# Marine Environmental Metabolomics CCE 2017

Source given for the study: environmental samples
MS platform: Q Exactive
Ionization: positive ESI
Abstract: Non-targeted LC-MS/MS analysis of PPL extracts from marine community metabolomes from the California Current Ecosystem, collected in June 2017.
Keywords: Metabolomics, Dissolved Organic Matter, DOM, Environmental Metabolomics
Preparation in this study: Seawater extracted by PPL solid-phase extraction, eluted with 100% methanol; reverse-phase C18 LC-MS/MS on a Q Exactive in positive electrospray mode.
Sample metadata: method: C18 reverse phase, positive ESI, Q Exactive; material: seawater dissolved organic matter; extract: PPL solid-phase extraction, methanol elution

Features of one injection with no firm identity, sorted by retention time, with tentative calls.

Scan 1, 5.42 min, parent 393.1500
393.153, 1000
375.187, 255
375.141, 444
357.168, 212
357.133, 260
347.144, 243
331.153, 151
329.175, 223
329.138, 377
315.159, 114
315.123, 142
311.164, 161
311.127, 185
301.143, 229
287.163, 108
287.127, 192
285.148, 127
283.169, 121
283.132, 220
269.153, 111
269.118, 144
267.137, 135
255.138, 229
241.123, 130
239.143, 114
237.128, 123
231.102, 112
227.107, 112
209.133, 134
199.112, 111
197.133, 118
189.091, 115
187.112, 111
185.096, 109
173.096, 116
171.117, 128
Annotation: Reads as calcium adduct ion (CaC15H31NO6S+). (p = 0.52)

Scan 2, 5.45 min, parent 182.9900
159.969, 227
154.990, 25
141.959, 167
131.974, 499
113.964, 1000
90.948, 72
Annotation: Reads as inorganic or metal-containing ion. (p = 0.80)

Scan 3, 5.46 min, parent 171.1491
171.149, 1000 C9H19N2O+ precursor
89.071, 741 C3H9N2O+ loss of C6H10
83.086, 125 C6H11+ loss of C3H8N2O
Annotation: Likely formula C9H18N2O ([M+H]+, ion C9H19N2O+). (p = 0.93).
Structure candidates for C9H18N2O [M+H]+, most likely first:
2-amino-N-cyclohexylpropanamide, CC(N)C(=O)NC1CCCCC1 (0.08)
2-(methylamino)-N-(1-methylcyclopentyl)acetamide, CNCC(=O)NC1(C)CCCC1 (0.04)
1-Cyclohexyl-3-ethylurea, CCNC(=O)NC1CCCCC1 (0.04)
not listed (0.84)

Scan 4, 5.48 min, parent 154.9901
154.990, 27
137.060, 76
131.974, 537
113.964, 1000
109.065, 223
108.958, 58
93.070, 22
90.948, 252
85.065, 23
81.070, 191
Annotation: Reads as iron adduct ion (FeC4H7N2O+). (p = 0.91)

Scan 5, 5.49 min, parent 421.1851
403.182, 1000
403.136, 430
385.167, 629 C22H25O6+ loss of 2 H2O
375.182, 299 C21H27O6+ loss of CH2O2
357.171, 864 C21H25O5+ loss of CH2O2 + H2O
357.133, 446 C20H21O6+ loss of C2H8O2
339.160, 503 C21H23O4+ loss of CH6O4
329.137, 326 C19H21O5+ loss of C3H8O3
321.148, 267 C21H21O3+ loss of CH8O5
315.158, 295 C19H23O4+ loss of C3H6O4
315.121, 377
311.164, 446 C20H23O3+ loss of C2H6O5
311.127, 320 C19H19O4+ loss of C3H10O4
297.147, 464 C19H21O3+ loss of C3H8O5
293.153, 379 C20H21O2+ loss of C2H8O6
283.132, 423 C18H19O3+ loss of C4H10O5
279.137, 293 C19H19O2+ loss of C3H10O6
273.112, 261 C16H17O4+ loss of C6H12O4
269.154, 270 C18H21O2+ loss of C4H8O6
269.118, 296 C17H17O3+ loss of C5H12O5
255.138, 317 C17H19O2+ loss of C5H10O6
253.122, 293 C17H17O2+ loss of C5H12O6
251.143, 367 C18H19O+ loss of C4H10O7
239.143, 265 C17H19O+ loss of C5H10O7
229.122, 350 C15H17O2+ loss of C7H12O6
223.112, 316 C16H15O+ loss of C6H14O7
199.112, 363 C14H15O+
187.112, 303 C13H15O+
175.112, 323 C12H15O+
171.117, 321 C13H15+
169.101, 283 C13H13+
147.080, 291 C10H11O+
145.101, 296 C11H13+
135.081, 305 C9H11O+
119.086, 278 C9H11+
93.070, 262 C7H9+
Annotation: Likely formula C22H28O8 ([M+H]+, ion C22H29O8+). (p = 0.88)

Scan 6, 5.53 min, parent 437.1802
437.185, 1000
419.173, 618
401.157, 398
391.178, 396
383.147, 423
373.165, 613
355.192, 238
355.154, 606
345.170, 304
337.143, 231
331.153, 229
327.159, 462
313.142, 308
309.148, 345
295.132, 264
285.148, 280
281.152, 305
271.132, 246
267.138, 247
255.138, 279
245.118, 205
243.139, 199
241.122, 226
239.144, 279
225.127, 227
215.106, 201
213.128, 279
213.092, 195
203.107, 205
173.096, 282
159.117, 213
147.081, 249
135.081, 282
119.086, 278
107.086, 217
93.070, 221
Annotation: Losses from the precursor: CH2O2 + H2O to 373.165. By mass alone: 159.117 C12H15+, 135.081 C9H11O+, 119.086 C9H11+, 107.086 C8H11+, 93.070 C7H9+. Formula candidates: C23H25N4O5+ 0.17.

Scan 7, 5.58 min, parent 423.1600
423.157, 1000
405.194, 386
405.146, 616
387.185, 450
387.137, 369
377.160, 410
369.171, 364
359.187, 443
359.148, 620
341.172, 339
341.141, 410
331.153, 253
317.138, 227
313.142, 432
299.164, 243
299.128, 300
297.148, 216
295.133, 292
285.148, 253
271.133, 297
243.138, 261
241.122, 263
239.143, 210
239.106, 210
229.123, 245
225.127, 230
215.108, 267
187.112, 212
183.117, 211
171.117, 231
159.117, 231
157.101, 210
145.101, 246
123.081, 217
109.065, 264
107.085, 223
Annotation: Reads as calcium adduct ion (CaC16H33NO7S+). (p = 0.59)

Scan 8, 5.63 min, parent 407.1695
407.170, 1000 C21H27O8+ precursor
389.199, 167
389.157, 469
371.187, 205
371.148, 352 C21H23O6+ loss of 2 H2O
361.163, 299 C20H25O6+ loss of CH2O2
343.192, 162
343.154, 371 C20H23O5+ loss of CH2O2 + H2O
329.138, 154 C19H21O5+ loss of C2H6O3
325.181, 133
325.143, 265 C20H21O4+ loss of CH6O4
315.158, 229 C19H23O4+ loss of C2H4O4
301.144, 168 C18H21O4+ loss of C3H6O4
299.164, 119 C19H23O3+ loss of C2H4O5
297.148, 276 C19H21O3+ loss of C2H6O5
285.148, 126 C18H21O3+ loss of C3H6O5
283.132, 176 C18H19O3+ loss of C3H8O5
279.137, 202 C19H19O2+ loss of C2H8O6
269.153, 125 C18H21O2+ loss of C3H6O6
269.117, 127 C17H17O3+ loss of C4H10O5
255.138, 156 C17H19O2+ loss of C4H8O6
239.143, 133 C17H19O+ loss of C4H8O7
237.127, 124 C17H17O+ loss of C4H10O7
229.122, 120 C15H17O2+ loss of C6H10O6
227.106, 118 C15H15O2+ loss of C6H12O6
189.092, 144 C12H13O2+
187.112, 125 C13H15O+
183.117, 145 C14H15+
171.117, 129 C13H15+
159.117, 121 C12H15+
157.101, 171 C12H13+
145.101, 125 C11H13+
135.080, 139 C9H11O+
119.086, 141 C9H11+
107.086, 131 C8H11+
93.070, 120 C7H9+
Annotation: Likely formula C21H26O8 ([M+H]+, ion C21H27O8+). (p = 0.83)

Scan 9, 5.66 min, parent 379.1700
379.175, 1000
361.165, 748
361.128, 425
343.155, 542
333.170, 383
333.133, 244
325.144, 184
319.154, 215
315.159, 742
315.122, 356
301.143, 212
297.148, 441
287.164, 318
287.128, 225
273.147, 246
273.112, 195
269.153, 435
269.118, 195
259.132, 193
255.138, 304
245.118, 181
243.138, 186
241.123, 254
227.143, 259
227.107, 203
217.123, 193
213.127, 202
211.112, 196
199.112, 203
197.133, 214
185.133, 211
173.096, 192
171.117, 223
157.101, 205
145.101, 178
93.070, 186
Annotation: Reads as calcium adduct ion (CaC15H33NO5S+). (p = 0.65)

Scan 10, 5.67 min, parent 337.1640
337.165, 948 C18H25O6+ precursor
319.154, 811 C18H23O5+ loss of H2O
319.117, 380
301.143, 667 C18H21O4+ loss of 2 H2O
292.144, 1000
291.158, 418 C17H23O4+ loss of CH2O2
291.122, 327 C16H19O5+ loss of C2H6O
277.143, 195 C16H21O4+ loss of C2H4O2
273.148, 738 C17H21O3+ loss of CH2O2 + H2O
273.112, 431 C16H17O4+ loss of C2H8O2
259.132, 242 C16H19O3+ loss of C2H6O3
255.138, 340 C17H19O2+ loss of CH6O4
245.154, 288 C16H21O2+ loss of C2H4O4
245.116, 285 C15H17O3+ loss of C3H8O3
231.138, 344 C15H19O2+ loss of C3H6O4
231.102, 223 C14H15O3+ loss of C4H10O3
227.143, 307 C16H19O+ loss of C2H6O5
217.122, 236 C14H17O2+ loss of C4H8O4
213.129, 301 C15H17O+ loss of C3H8O5
203.107, 228 C13H15O2+ loss of C5H10O4
201.128, 239 C14H17O+ loss of C4H8O5
189.128, 188 C13H17O+ loss of C5H8O5
187.112, 186 C13H15O+ loss of C5H10O5
185.133, 252 C14H17+ loss of C4H8O6
177.091, 204 C11H13O2+ loss of C7H12O4
175.112, 202 C12H15O+ loss of C6H10O5
173.096, 246 C12H13O+ loss of C6H12O5
171.117, 350 C13H15+ loss of C5H10O6
161.096, 214 C11H13O+ loss of C7H12O5
159.117, 282 C12H15+ loss of C6H10O6
157.102, 274 C12H13+ loss of C6H12O6
147.081, 215 C10H11O+ loss of C8H14O5
145.101, 296 C11H13+ loss of C7H12O6
133.101, 276 C10H13+
123.080, 185 C8H11O+
107.086, 218 C8H11+
Annotation: Likely formula C18H24O6 ([M+H]+, ion C18H25O6+). (p = 0.94)

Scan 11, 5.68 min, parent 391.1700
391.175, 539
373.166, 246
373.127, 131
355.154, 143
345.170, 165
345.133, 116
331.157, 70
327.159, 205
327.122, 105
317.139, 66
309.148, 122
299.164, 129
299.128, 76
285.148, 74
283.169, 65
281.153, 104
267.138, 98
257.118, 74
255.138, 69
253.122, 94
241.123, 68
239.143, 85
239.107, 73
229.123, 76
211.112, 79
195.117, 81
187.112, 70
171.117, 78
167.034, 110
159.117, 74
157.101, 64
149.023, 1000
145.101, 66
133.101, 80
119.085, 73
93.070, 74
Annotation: Reads as calcium adduct ion (CaC16H33NO5S+). (p = 0.53)

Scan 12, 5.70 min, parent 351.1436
351.143, 1000 C18H23O7+ precursor
333.171, 579
333.132, 562 C18H21O6+ loss of H2O
315.159, 476
315.122, 316 C18H19O5+ loss of 2 H2O
305.175, 253
305.138, 477 C17H21O5+ loss of CH2O2
287.164, 465
287.127, 592 C17H19O4+ loss of CH2O2 + H2O
273.147, 181 C17H21O3+ loss of CH2O4
269.152, 252
269.118, 259 C17H17O3+ loss of CH6O4
259.169, 247
259.133, 317 C16H19O3+ loss of C2H4O4
245.154, 193 C16H21O2+ loss of C2H2O5
245.117, 333 C15H17O3+ loss of C3H6O4
243.138, 230 C16H19O2+ loss of C2H4O5
241.123, 281 C16H17O2+ loss of C2H6O5
231.138, 237 C15H19O2+ loss of C3H4O5
227.144, 168 C16H19O+ loss of C2H4O6
227.107, 192 C15H15O2+ loss of C3H8O5
217.123, 258 C14H17O2+ loss of C4H6O5
213.128, 234 C15H17O+ loss of C3H6O6
203.106, 157 C13H15O2+ loss of C5H8O5
201.128, 158 C14H17O+ loss of C4H6O6
199.112, 200 C14H15O+ loss of C4H8O6
187.112, 164 C13H15O+ loss of C5H8O6
185.096, 190 C13H13O+ loss of C5H10O6
175.112, 176 C12H15O+ loss of C6H8O6
173.096, 173 C12H13O+ loss of C6H10O6
171.117, 203 C13H15+ loss of C5H8O7
159.117, 190 C12H15+ loss of C6H8O7
157.101, 286 C12H13+ loss of C6H10O7
145.101, 174 C11H13+
123.080, 178 C8H11O+
107.086, 169 C8H11+
Annotation: Likely formula C18H22O7 ([M+H]+, ion C18H23O7+). (p = 0.87)

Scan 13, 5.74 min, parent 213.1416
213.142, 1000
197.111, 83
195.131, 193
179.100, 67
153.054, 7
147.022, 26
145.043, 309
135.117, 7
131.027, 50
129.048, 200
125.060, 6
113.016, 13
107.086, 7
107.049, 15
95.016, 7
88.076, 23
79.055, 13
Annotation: Losses from the precursor: H2O to 195.131.

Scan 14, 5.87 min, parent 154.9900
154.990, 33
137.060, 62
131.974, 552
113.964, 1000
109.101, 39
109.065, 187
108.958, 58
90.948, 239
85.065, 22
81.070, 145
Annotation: Reads as iron adduct ion (FeC4H7N2O+). (p = 0.91)

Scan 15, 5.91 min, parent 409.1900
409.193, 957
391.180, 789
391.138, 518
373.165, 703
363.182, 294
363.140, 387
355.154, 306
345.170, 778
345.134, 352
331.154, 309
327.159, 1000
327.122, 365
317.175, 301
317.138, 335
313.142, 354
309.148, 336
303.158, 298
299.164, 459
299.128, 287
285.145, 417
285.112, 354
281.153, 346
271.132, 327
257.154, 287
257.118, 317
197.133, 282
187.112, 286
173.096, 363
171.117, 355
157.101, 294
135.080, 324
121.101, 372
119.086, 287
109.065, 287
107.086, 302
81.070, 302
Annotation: Reads as calcium adduct ion (CaC17H36NO5Cl+). (p = 0.65)

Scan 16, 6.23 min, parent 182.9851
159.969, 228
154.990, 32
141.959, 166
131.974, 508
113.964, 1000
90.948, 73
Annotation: Reads as inorganic or metal-containing ion. (p = 0.80)
